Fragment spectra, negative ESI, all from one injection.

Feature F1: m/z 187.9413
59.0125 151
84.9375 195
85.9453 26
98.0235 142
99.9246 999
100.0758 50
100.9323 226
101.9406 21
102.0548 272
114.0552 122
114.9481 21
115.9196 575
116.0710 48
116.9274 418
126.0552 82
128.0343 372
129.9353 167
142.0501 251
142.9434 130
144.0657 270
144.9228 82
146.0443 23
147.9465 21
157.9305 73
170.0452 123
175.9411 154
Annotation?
Likely inorganic or metal-containing ion. RT 8.3 min. Collision energy 30.

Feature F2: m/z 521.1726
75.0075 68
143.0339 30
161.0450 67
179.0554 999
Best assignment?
Tentative composition C18H33O17-. RT 8.3 min. Collision energy 30.
Annotated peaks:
  179.0554: C6H11O6-
  161.0450: C6H9O5-
  75.0075: C2H3O3-

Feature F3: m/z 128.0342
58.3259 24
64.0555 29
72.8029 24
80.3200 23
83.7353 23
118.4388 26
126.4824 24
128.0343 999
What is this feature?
Composition C5H6NO3-; not identified further. This scan alone may not settle the call. RT 8.3 min. Collision energy 30.

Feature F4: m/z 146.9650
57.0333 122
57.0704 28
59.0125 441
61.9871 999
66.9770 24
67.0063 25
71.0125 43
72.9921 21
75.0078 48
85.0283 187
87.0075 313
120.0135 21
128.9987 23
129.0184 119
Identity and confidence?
No formula scored well. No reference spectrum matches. The spectrum may be mixed. RT 8.3 min. Collision energy 30.

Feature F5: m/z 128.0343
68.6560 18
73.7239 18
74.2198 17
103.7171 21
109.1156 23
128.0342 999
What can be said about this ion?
Composition C5H6NO3-; not identified further. This scan alone may not settle the call. RT 8.4 min. Collision energy 30.

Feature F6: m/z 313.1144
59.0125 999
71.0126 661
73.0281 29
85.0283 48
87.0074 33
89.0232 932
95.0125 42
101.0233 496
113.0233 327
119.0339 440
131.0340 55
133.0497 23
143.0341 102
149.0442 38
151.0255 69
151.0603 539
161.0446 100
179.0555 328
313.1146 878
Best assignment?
Precursor loses C6H10O5 to 151.0603. Ranked ion formulas (unconfirmed): C11H21O10- 0.77; C12H17N4O6- 0.22. Under C11H21O10-: main product ions: 179.0555 C6H11O6-, 161.0446 C6H9O5-, 151.0603 C5H11O5-, 143.0341 C6H7O4-, 131.0340 C5H7O4-, 119.0339 C4H7O4-, 113.0233 C5H5O3-, 101.0233 C4H5O3-, 95.0125 C5H3O2-, 89.0232 C3H5O3-, 85.0283 C4H5O2-, 71.0126 C3H3O2-, 59.0125 C2H3O2-. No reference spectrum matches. RT 8.4 min. Collision energy 30.

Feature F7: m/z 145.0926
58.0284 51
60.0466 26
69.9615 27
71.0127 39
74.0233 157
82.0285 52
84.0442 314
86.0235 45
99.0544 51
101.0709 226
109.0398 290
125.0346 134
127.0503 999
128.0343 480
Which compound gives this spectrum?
No formula scored well. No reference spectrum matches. The spectrum may be mixed. RT 8.5 min. Collision energy 30.

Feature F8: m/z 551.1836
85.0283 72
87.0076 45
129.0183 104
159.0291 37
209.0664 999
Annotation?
Small ions: 85.0283 C4H5O2-. Ranked ion formulas (unconfirmed): C20H31N4O14- 0.18. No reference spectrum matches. RT 8.3 min. Collision energy 30.

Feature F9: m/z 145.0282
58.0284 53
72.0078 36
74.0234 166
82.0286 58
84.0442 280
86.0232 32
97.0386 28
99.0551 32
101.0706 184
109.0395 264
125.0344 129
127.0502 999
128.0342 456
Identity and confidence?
Small ions: 82.0286 C4H4NO-. No formula scored well. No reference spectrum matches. The spectrum may be mixed. RT 8.5 min. Collision energy 30.

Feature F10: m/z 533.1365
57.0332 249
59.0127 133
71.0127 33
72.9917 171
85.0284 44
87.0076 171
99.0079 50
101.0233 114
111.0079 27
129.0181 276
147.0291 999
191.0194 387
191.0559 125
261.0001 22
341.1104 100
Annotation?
Likely formula C18H30O18 ([M-H]-, ion C18H29O18-). RT 8.3 min. Collision energy 30.
Annotated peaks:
  147.0291: C5H7O5-
  129.0181: C5H5O4-
  101.0233: C4H5O3-
  99.0079: C4H3O3-
  87.0076: C3H3O3-
  85.0284: C4H5O2-
  72.9917: C2HO3-
  59.0127: C2H3O2-
  57.0332: C3H5O-

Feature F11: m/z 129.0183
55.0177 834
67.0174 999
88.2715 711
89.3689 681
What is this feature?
Composition C5H5O4-; not identified further. This scan alone may not settle the call. RT 8.4 min. Collision energy 30.
Annotated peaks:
  67.0174: C4H3O-
  55.0177: C3H3O-

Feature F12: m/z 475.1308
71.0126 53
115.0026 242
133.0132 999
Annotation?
Tentative composition C16H27O16-. RT 8.3 min. Collision energy 30.
Annotated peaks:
  133.0132: C4H5O5-
  115.0026: C4H3O4-
  71.0126: C3H3O2-

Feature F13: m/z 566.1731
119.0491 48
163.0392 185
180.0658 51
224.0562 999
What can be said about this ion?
No formula scored well. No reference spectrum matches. RT 8.3 min. Collision energy 30.

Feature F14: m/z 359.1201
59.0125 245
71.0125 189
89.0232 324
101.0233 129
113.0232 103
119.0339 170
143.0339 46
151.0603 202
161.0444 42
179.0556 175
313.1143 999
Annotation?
Composition C12H23O12-; not identified further. RT 8.4 min. Collision energy 30.
Annotated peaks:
  179.0556: C6H11O6-
  161.0444: C6H9O5-
  151.0603: C5H11O5-
  143.0339: C6H7O4-
  119.0339: C4H7O4-
  113.0232: C5H5O3-
  101.0233: C4H5O3-
  89.0232: C3H5O3-
  71.0125: C3H3O2-
  59.0125: C2H3O2-

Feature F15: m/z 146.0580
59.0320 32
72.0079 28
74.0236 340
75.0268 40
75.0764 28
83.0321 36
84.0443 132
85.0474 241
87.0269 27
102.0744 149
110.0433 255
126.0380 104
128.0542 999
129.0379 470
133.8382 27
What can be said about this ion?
Small ions: 84.0443 C4H6NO-. No formula scored well. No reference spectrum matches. The spectrum may be mixed. RT 8.5 min. Collision energy 30.

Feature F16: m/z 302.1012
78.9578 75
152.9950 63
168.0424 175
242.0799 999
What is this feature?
Composition C9H21NO8P-; not identified further. RT 8.5 min. Collision energy 30.

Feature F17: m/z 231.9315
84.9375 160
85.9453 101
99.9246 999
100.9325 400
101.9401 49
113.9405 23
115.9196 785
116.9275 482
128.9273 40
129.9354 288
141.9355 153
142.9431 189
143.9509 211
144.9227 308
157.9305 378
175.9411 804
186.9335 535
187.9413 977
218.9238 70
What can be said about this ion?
Likely inorganic or metal-containing ion. RT 8.3 min. Collision energy 30.

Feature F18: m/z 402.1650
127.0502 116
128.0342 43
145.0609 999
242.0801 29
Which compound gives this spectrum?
Ranked ion formulas (unconfirmed): C20H24N3O6- 0.10. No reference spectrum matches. RT 8.5 min. Collision energy 30.

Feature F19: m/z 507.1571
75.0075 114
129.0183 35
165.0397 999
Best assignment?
Small ions: 75.0075 C2H3O3-. Ranked ion formulas (unconfirmed): C18H27N4O13- 0.14. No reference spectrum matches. RT 8.3 min. Collision energy 30.

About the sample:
Organism: Arabidopsis thaliana
MS platform: Thermo Q Exactive HF hybrid Orbitrap
Method: HILIC amide, negative mode
Material: plant tissue
Project: Arabidopsis Nit1 knockout metabolomics
